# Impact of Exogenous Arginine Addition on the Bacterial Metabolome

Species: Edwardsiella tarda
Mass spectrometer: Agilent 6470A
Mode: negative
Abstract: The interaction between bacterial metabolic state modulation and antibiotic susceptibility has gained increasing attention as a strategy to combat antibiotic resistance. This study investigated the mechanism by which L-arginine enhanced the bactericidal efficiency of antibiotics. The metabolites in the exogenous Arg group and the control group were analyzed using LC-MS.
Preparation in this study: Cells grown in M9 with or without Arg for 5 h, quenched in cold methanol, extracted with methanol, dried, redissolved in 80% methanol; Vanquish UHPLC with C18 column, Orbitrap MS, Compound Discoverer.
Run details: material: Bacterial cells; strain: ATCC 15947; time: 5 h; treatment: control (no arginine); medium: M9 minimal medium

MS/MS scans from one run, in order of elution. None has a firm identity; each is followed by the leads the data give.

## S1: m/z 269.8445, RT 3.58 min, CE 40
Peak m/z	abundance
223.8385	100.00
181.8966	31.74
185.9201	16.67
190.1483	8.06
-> Likely inorganic or metal-containing ion. This scan alone may not settle the call. The spectrum may be mixed.

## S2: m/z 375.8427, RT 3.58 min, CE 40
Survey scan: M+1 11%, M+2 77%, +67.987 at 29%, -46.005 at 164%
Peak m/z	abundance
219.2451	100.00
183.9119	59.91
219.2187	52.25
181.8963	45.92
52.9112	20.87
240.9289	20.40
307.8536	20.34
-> Likely inorganic or metal-containing ion. This scan alone may not settle the call.

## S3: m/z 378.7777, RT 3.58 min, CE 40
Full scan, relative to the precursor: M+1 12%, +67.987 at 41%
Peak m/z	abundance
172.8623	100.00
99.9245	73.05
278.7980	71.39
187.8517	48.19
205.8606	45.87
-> Likely inorganic or metal-containing ion.

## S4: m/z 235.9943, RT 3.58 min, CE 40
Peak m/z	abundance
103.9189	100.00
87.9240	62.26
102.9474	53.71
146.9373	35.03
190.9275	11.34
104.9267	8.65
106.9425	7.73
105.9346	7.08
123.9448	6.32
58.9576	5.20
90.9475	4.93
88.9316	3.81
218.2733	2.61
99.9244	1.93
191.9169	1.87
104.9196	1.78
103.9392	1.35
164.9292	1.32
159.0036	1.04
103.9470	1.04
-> Likely inorganic or metal-containing ion. The spectrum may be mixed.

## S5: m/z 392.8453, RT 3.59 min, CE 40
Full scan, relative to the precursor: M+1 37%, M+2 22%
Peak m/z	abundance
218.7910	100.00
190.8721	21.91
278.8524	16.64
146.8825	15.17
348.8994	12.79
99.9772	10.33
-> Likely inorganic or metal-containing ion.

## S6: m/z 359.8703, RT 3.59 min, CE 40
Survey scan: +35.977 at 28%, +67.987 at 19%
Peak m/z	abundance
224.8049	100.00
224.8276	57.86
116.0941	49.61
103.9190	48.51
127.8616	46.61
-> Likely inorganic or metal-containing ion.

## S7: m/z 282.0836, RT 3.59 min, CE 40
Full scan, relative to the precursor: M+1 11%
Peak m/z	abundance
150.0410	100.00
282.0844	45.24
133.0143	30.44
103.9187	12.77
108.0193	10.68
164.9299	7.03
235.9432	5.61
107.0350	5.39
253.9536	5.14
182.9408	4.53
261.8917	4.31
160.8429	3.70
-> [M-H]- of C10H13N5O5, probably Guanosine, Nc1nc2c(ncn2C2OC(CO)C(O)C2O)c(=O)[nH]1.
Candidates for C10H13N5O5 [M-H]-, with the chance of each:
- Guanosine, Nc1nc2c(ncn2C2OC(CO)C(O)C2O)c(=O)[nH]1 (71%)
- not listed (29%)

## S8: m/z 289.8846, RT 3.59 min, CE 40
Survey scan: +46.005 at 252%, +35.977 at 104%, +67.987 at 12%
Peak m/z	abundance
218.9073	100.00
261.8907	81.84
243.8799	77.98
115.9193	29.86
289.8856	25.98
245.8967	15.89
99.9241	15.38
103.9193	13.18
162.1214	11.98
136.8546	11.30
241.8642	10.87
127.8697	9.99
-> Likely inorganic or metal-containing ion.

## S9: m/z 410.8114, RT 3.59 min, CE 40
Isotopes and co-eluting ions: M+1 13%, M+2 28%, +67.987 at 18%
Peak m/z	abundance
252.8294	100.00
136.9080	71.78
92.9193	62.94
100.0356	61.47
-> Likely inorganic or metal-containing ion.

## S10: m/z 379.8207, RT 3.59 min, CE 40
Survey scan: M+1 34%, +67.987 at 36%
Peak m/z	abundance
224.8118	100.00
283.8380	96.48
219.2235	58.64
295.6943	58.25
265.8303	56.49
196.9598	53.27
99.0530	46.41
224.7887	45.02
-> Likely inorganic or metal-containing ion.

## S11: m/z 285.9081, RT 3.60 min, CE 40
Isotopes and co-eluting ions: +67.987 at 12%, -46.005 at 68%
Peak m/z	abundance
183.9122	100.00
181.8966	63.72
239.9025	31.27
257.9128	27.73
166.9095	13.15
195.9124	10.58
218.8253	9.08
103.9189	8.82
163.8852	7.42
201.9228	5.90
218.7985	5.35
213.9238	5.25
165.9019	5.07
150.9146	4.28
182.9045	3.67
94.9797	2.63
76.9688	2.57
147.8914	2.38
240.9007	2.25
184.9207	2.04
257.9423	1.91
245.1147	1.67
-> Likely inorganic or metal-containing ion.

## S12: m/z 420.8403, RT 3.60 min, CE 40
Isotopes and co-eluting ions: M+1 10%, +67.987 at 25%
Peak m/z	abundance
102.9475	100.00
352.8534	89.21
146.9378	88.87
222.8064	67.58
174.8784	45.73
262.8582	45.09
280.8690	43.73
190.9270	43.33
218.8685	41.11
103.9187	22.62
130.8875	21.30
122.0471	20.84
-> Likely inorganic or metal-containing ion.

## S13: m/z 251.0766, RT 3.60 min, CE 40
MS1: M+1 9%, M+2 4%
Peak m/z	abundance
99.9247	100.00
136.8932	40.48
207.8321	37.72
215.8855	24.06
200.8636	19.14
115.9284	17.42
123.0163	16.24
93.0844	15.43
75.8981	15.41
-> Likely inorganic or metal-containing ion.

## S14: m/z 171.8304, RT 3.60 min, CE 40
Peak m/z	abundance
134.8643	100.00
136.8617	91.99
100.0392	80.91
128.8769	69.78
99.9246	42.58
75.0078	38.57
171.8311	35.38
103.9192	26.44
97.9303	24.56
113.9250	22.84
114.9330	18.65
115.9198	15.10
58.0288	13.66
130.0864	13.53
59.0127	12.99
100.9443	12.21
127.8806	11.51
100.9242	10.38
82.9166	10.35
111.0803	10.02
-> Likely inorganic or metal-containing ion. The spectrum may be mixed.

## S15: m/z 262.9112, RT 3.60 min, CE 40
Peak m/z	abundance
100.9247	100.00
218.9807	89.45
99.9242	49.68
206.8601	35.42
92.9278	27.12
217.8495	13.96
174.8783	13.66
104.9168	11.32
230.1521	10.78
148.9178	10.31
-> Likely inorganic or metal-containing ion. The spectrum may be mixed.

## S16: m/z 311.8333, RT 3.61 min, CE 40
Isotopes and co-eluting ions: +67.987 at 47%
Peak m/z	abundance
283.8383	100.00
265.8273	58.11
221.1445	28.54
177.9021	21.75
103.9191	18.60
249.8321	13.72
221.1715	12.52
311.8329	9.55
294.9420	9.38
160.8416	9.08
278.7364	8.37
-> Likely inorganic or metal-containing ion.
